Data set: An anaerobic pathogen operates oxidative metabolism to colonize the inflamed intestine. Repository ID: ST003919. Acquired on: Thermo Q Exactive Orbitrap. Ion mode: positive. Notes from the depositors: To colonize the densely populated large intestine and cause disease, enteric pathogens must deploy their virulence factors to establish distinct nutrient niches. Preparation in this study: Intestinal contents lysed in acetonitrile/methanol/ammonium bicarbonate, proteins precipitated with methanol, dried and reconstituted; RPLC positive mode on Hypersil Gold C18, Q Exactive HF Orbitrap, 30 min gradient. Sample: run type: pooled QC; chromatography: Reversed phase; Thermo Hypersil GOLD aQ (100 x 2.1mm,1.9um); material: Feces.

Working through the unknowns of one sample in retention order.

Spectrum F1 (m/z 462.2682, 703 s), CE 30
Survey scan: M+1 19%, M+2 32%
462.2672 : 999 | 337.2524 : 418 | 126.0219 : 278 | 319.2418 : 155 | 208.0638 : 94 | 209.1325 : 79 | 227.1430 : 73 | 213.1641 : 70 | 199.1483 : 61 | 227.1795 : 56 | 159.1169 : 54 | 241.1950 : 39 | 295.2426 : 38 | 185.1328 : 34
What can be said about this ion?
Tentative composition C26H40NO4S+. (p = 0.64).
Annotated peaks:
462.2672 C26H40NO4S+ (precursor)
337.2524 C24H33O+
319.2418 C24H31+
295.2426 C22H31+
241.1950 C18H25+
227.1795 C17H23+
227.1430 C16H19O+
213.1641 C16H21+
209.1325 C16H17+
208.0638 C7H14NO4S+
199.1483 C15H19+
185.1328 C14H17+
159.1169 C12H15+
126.0219 C2H8NO3S+

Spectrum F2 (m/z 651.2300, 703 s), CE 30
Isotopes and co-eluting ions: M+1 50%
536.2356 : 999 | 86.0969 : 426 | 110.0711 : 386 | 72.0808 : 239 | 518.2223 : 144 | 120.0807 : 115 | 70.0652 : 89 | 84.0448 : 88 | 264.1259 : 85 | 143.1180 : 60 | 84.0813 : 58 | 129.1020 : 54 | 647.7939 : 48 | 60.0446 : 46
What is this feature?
Fragments with one fitting formula: 143.1180 C7H15N2O+, 129.1020 C6H13N2O+, 120.0807 C8H10N+, 110.0711 C5H8N3+, 86.0969 C5H12N+, 84.0813 C5H10N+, 84.0448 C4H6NO+, 72.0808 C4H10N+, 70.0652 C4H8N+.

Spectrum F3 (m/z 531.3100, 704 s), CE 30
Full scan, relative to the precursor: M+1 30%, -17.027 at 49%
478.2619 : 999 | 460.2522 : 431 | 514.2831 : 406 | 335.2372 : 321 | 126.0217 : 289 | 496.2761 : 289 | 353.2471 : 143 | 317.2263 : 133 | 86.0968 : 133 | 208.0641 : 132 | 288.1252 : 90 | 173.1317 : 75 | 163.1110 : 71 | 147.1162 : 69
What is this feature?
Ion C26H47N2O7S+, likely [M+NH4]+ of C26H43NO7S; structure open. Likely class: Steroids and steroid derivatives. (p = 0.89).
Structure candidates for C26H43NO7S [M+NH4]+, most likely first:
CC(CCC(=O)NCCS(=O)(=O)O)C1CCC2C3C(=O)C(O)C4CC(O)CCC4(C)C3CCC12C (in silico): 0.14
7-oxo-taurodeoxycholate, CC(CCC(=O)NCCS(=O)(=O)O)C1CCC2C3C(=O)CC4CC(O)CCC4(C)C3CC(O)C12C: 0.14
other: 0.72
Annotated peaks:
514.2831 C26H44NO7S+
478.2619 C26H40NO5S+
460.2522 C26H38NO4S+
208.0641 C7H14NO4S+
173.1317 C13H17+
163.1110 C11H15O+
147.1162 C11H15+
126.0217 C2H8NO3S+
86.0968 C5H12N+

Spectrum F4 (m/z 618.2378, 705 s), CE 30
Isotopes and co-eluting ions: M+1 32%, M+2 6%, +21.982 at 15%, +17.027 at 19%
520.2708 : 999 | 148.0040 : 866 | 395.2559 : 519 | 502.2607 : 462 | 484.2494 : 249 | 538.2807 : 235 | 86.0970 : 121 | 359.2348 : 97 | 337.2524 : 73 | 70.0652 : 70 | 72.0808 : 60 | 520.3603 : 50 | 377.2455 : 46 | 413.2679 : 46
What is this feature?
[M+Na]+ of C26H45NO10S2; a weak lead is 3-Sulfocholyltaurine, CC(CCC(=O)NCCS(=O)(=O)O)C1CCC2C3C(O)CC4CC(OS(=O)(=O)O)CCC4(C)C3CC(O)C12C or something close to it. Likely class: Steroids and steroid derivatives. (p = 0.51).
Structure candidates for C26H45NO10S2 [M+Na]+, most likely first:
3-Sulfocholyltaurine, CC(CCC(=O)NCCS(=O)(=O)O)C1CCC2C3C(O)CC4CC(OS(=O)(=O)O)CCC4(C)C3CC(O)C12C: 0.14
CC(CCC(=O)NCCS(=O)(=O)O)C1CCC2C3C(OS(=O)(=O)O)CC4CC(O)CCC4(C)C3CC(O)C12C: 0.09
CC(CCC(=O)NCCS(=O)(=O)O)C1CCC2C3C(OS(=O)(=O)O)C(O)C4CC(O)CCC4(C)C3CCC12C: 0.07
other: 0.70
Annotated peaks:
538.2807 C26H45NNaO7S+
520.2708 C26H43NNaO6S+
502.2607 C25H42O8S+•
484.2494 C25H40O7S+•
413.2679 C24H38NaO4+
337.2524 C24H33O+
86.0970 C5H12N+
72.0808 C4H10N+
70.0652 C4H8N+

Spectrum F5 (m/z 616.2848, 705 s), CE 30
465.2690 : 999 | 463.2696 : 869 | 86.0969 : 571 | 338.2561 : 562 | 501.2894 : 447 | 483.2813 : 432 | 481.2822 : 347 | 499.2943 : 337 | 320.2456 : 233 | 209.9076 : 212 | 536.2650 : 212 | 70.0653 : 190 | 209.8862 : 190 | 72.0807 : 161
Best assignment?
Fragments with one fitting formula: 86.0969 C5H12N+, 72.0807 C4H10N+, 70.0653 C4H8N+.

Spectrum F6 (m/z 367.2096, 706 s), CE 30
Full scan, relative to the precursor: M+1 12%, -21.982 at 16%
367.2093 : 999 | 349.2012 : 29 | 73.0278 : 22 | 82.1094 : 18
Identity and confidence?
Ion formula C18H32NaO6+; adduct and structure open. This ion alone may not settle the call.

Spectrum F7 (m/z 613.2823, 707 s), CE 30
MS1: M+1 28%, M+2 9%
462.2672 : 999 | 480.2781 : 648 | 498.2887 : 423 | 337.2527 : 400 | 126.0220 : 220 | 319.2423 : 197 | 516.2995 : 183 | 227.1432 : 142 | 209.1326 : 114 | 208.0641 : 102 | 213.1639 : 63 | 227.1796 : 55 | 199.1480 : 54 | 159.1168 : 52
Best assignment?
Ion formula C26H49N2O10S2+; adduct and structure open.

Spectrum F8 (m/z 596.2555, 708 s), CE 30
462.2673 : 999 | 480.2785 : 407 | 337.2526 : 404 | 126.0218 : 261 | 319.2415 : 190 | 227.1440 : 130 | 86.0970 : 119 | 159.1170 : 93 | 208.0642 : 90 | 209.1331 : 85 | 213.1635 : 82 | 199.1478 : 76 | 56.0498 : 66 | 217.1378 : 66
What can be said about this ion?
Tentative composition C26H46NO10S2+. The spectrum may be mixed.

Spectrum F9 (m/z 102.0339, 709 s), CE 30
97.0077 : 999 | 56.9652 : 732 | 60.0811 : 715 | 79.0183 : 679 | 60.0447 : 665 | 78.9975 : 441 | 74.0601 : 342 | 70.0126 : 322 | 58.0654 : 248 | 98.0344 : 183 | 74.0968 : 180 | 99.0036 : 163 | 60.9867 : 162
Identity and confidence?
No annotation. The spectrum may be mixed.

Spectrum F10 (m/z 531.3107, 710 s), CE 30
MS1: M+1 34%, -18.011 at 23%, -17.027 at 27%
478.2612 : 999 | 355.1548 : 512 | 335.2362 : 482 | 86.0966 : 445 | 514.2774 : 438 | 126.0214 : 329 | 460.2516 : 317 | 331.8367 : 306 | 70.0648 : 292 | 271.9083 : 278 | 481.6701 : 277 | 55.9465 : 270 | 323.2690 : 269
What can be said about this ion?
Ion C26H47N2O7S+, likely [M+NH4]+ of C26H43NO7S; structure open. Likely class: Steroids and steroid derivatives. This scan alone may not settle the call. (p = 0.91).
Structure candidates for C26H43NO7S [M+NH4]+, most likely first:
CC(CCC(=O)NCCS(=O)(=O)O)C1CCC2C3C(=O)C(O)C4CC(O)CCC4(C)C3CCC12C (in silico): 0.13
7-oxo-taurodeoxycholate, CC(CCC(=O)NCCS(=O)(=O)O)C1CCC2C3C(=O)CC4CC(O)CCC4(C)C3CC(O)C12C: 0.13
other: 0.74
Annotated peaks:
478.2612 C26H40NO5S+
460.2516 C26H38NO4S+
355.1548 C13H27N2O7S+
323.2690 C19H35N2O2+
86.0966 C5H12N+
70.0648 C4H8N+

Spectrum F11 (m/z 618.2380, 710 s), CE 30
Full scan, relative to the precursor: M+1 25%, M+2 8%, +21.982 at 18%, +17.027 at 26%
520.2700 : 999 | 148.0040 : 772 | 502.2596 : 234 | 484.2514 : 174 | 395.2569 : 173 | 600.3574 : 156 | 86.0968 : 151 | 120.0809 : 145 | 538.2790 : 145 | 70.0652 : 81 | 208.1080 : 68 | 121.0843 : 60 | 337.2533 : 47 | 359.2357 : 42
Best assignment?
[M+Na]+ of C26H45NO10S2; a weak lead is 3-Sulfocholyltaurine, CC(CCC(=O)NCCS(=O)(=O)O)C1CCC2C3C(O)CC4CC(OS(=O)(=O)O)CCC4(C)C3CC(O)C12C or something close to it. Likely class: Steroids and steroid derivatives. (p = 0.51).
Structure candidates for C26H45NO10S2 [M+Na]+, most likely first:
3-Sulfocholyltaurine, CC(CCC(=O)NCCS(=O)(=O)O)C1CCC2C3C(O)CC4CC(OS(=O)(=O)O)CCC4(C)C3CC(O)C12C: 0.13
CC(CCC(=O)NCCS(=O)(=O)O)C1CCC2C3C(OS(=O)(=O)O)CC4CC(O)CCC4(C)C3CC(O)C12C: 0.09
CC(CCC(=O)NCCS(=O)(=O)O)C1CCC2C3C(OS(=O)(=O)O)C(O)C4CC(O)CCC4(C)C3CCC12C: 0.07
other: 0.71
Annotated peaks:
520.2700 C26H43NNaO6S+
502.2596 C25H42O8S+•
120.0809 C8H10N+
86.0968 C5H12N+
70.0652 C4H8N+

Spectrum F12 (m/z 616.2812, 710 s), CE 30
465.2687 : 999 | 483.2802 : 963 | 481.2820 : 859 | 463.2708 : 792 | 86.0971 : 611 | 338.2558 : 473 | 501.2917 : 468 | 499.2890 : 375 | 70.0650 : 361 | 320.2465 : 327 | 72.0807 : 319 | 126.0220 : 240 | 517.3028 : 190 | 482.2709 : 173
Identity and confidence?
Candidate ion formulas, none certain: C33H41F3N3O3S+ (90% of fragment height). Fragments with one fitting formula: 72.0807 C4H10N+, 70.0650 C4H8N+.

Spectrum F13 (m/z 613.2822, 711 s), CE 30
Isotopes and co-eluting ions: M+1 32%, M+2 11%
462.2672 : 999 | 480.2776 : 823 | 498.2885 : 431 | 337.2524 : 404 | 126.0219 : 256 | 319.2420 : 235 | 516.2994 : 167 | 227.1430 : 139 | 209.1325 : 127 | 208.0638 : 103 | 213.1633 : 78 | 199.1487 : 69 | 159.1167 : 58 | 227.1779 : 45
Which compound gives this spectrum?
Ion formula C26H49N2O10S2+; adduct and structure open.

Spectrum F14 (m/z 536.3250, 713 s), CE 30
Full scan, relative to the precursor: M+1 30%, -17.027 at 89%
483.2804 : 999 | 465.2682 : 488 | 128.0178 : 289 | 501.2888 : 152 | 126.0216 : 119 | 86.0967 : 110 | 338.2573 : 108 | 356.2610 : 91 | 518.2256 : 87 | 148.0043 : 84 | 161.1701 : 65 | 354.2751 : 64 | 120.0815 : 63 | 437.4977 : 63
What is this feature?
Mass differences fit H2O + NH3 to 501.2888. Fragments with one fitting formula: 86.0967 C5H12N+.

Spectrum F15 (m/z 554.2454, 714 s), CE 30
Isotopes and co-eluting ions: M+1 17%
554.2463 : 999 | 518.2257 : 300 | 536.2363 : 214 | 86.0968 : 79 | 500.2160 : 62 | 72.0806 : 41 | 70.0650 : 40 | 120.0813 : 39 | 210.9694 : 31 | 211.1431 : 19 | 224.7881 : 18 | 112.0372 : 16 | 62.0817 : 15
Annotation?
Mass differences fit H2O to 536.2363, 2 H2O to 518.2257. Fragments with one fitting formula: 120.0813 C8H10N+, 86.0968 C5H12N+, 72.0806 C4H10N+, 70.0650 C4H8N+.

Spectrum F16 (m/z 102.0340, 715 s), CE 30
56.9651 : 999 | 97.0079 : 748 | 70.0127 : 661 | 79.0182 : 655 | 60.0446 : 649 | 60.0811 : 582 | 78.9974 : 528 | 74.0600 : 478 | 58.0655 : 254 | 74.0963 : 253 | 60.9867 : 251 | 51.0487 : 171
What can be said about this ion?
Unknown. The spectrum may be mixed.

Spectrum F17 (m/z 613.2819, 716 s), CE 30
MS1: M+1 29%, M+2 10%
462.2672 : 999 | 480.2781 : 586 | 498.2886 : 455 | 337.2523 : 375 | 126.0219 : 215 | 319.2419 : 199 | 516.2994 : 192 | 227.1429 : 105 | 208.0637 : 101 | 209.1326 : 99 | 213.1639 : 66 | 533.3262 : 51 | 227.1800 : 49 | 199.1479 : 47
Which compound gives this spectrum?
Ion formula C26H49N2O10S2+; adduct and structure open.

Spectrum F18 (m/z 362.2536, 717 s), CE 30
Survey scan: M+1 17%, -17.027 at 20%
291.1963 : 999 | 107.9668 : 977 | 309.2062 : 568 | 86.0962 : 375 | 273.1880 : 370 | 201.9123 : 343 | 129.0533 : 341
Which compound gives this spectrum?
Tentative composition C18H36NO6+.

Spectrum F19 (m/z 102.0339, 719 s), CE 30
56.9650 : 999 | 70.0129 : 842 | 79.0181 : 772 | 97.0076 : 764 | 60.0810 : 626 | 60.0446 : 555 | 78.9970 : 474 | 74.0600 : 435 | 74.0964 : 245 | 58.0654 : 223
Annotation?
Unassigned. The spectrum may be mixed.

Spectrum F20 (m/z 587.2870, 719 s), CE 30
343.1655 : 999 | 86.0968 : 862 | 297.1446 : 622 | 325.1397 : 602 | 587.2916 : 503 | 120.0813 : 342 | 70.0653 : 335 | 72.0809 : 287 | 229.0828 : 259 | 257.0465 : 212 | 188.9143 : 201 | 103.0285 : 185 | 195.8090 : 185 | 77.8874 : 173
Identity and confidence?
Fragments with one fitting formula: 120.0813 C8H10N+, 86.0968 C5H12N+, 72.0809 C4H10N+, 70.0653 C4H8N+.

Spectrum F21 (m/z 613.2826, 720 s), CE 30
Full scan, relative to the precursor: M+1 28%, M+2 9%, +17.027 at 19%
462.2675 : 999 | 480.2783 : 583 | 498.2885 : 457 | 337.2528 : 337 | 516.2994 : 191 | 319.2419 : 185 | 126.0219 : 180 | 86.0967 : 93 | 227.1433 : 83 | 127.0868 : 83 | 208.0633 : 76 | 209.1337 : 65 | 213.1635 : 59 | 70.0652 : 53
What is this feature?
Ion formula C26H49N2O10S2+; adduct and structure open.

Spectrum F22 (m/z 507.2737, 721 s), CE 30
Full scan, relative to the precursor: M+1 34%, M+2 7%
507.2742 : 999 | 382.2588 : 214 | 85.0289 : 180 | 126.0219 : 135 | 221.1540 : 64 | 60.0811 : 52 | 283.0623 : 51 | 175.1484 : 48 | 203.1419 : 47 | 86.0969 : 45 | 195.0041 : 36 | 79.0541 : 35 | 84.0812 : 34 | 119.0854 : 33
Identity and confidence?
Ion C23H43N2O8S+, likely [M+H]+ of C23H42N2O8S; structure open. (p = 0.70).
Structure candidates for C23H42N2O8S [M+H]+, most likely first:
C[N+](C)(C)CC(CC(=O)[O-])OC(=O)CCCCCCCC=CCCCC(=O)NCCS(=O)(=O)O (in silico): 0.11
other: 0.89
Annotated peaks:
507.2742 C23H43N2O8S+ (precursor)
382.2588 C21H36NO5+
221.1540 C14H21O2+
175.1484 C13H19+
126.0219 C2H8NO3S+
119.0854 C9H11+
86.0969 C5H12N+
85.0289 C4H5O2+
84.0812 C5H10N+
79.0541 C6H7+
60.0811 C3H10N+

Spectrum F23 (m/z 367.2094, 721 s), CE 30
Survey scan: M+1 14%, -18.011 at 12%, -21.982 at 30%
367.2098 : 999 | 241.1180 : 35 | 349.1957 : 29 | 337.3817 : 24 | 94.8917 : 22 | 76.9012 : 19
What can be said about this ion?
Tentative composition C18H32NaO6+. This ion alone may not settle the call.

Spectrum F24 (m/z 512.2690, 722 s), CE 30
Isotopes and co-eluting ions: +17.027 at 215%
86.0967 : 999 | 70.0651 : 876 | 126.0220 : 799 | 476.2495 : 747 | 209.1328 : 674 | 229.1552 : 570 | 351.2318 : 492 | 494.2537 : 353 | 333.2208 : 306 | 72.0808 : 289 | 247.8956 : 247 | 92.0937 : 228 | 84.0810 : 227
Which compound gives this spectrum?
Ion C26H42NO7S+, likely [M+H]+ of C26H41NO7S; structure open. This scan alone may not settle the call. (p = 0.71).
Structure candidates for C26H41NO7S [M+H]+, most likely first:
CC(CCC(=O)NCCS(=O)(=O)O)C1CCC2C3C(O)CC4=CC(=O)CCC4(C)C3CC(O)C12C (in silico): 0.10
other: 0.90
Annotated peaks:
351.2318 C24H31O2+
333.2208 C24H29O+
209.1328 C16H17+
126.0220 C2H8NO3S+
86.0967 C5H12N+
84.0810 C5H10N+
72.0808 C4H10N+
70.0651 C4H8N+

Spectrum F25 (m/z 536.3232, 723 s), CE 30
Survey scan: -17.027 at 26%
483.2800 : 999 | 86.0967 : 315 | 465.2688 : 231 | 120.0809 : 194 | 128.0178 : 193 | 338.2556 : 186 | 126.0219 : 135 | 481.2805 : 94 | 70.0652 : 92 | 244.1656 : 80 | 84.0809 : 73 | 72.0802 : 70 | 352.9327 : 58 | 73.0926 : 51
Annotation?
Fragments with one fitting formula: 120.0809 C8H10N+, 86.0967 C5H12N+, 84.0809 C5H10N+, 70.0652 C4H8N+.

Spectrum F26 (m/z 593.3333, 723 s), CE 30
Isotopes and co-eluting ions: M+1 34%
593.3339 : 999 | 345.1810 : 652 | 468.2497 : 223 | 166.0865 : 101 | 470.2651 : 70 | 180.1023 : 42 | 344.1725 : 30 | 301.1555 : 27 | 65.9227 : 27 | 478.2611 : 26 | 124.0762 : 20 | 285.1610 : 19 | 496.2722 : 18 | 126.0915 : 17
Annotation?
[M+H]+ of C33H44N4O6; best candidate, uncertain: Urobilinogen, CCC1=C(C)C(Cc2[nH]c(Cc3[nH]c(CC4NC(=O)C(C)=C4CC)c(C)c3CCC(=O)O)c(CCC(=O)O)c2C)NC1=O. (p = 0.53).
Structure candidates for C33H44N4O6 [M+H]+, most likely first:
Urobilinogen, CCC1=C(C)C(Cc2[nH]c(Cc3[nH]c(CC4NC(=O)C(C)=C4CC)c(C)c3CCC(=O)O)c(CCC(=O)O)c2C)NC1=O: 0.53
other: 0.47
Annotated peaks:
593.3339 C33H45N4O6+ (precursor)
470.2651 C26H36N3O5+
468.2497 C26H34N3O5+
345.1810 C19H25N2O4+
301.1555 C17H21N2O3+
180.1023 C10H14NO2+
166.0865 C9H12NO2+

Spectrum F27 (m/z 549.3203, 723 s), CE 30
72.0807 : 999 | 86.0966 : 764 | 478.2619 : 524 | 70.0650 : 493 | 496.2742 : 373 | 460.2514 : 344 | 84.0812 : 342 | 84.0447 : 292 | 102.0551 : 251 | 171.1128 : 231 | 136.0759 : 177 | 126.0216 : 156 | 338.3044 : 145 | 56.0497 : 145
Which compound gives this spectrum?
Tentative composition C26H49N2O8S+. The call may need more than this one scan. (p = 0.73) The spectrum may be mixed.
Annotated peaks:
496.2742 C26H42NO6S+
478.2619 C26H40NO5S+
460.2514 C26H38NO4S+
338.3044 C21H40NO2+
171.1128 C8H15N2O2+
136.0759 C8H10NO+
126.0216 C2H8NO3S+
102.0551 C4H8NO2+
86.0966 C5H12N+
84.0812 C5H10N+
84.0447 C4H6NO+
72.0807 C4H10N+
70.0650 C4H8N+
56.0497 C3H6N+

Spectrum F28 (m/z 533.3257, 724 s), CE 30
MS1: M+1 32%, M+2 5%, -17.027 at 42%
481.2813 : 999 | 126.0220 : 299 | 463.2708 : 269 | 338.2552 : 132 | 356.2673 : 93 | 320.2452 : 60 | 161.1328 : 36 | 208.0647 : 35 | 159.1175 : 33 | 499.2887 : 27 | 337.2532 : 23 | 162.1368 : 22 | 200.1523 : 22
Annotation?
Tentative composition C26H49N2O7S+.

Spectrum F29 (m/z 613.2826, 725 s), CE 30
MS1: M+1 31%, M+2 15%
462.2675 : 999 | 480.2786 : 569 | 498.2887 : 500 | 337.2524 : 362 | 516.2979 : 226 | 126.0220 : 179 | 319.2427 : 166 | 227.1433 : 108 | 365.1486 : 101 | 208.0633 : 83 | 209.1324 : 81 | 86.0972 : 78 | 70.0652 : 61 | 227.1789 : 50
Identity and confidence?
Ion formula C26H49N2O10S2+; adduct and structure open.
